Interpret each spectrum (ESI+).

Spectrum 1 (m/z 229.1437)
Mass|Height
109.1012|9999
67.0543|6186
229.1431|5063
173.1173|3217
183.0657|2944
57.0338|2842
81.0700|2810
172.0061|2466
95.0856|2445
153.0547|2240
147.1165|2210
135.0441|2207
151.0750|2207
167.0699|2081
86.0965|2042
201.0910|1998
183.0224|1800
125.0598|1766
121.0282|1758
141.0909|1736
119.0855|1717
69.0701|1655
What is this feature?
By mass alone: 173.1173 C9H17O3+, 141.0909 C8H13O2+, 125.0598 C7H9O2+, 109.1012 C8H13+, 95.0856 C7H11+, 86.0965 C5H12N+, 81.0700 C6H9+, 69.0701 C5H9+, 67.0543 C5H7+, 57.0338 C3H5O+. No formula scored well. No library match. Elutes at 2.2 min.

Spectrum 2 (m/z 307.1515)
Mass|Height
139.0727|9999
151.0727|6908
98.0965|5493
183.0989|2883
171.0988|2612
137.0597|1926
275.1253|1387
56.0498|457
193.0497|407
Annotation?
Ion formula probably C15H24NaO5+. Another ion of the same compound would help confirm this. Confidence 0.83. Elutes at 2.8 min.
Peaks: 275.1253 C14H20NaO4+ loss of CH4O | 183.0989 C8H16NaO3+ | 171.0988 C7H16NaO3+ | 151.0727 C7H12NaO2+ | 139.0727 C6H12NaO2+ | 137.0597 C8H9O2+

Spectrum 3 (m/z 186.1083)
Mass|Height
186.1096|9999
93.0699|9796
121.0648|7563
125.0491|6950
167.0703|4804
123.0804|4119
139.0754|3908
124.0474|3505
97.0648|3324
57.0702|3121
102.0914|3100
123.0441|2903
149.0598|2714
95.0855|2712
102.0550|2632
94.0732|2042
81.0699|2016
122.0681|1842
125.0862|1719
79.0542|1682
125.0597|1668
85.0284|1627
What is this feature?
By mass alone: 102.0914 C5H12NO+. No formula scored well. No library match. Elutes at 2.9 min.

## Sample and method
Source: Alternaria
MS platform: Q Exactive
Preparation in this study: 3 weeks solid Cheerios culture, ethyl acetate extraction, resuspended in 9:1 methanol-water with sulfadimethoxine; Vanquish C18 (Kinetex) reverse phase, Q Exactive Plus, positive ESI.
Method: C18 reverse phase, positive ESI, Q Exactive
Extract: ethyl acetate
Time: 3 weeks
Material: fungal culture extract
Dataset: Chemical and Genetic Fungal Diversity
Keywords: LCMS, ALTERNARIA
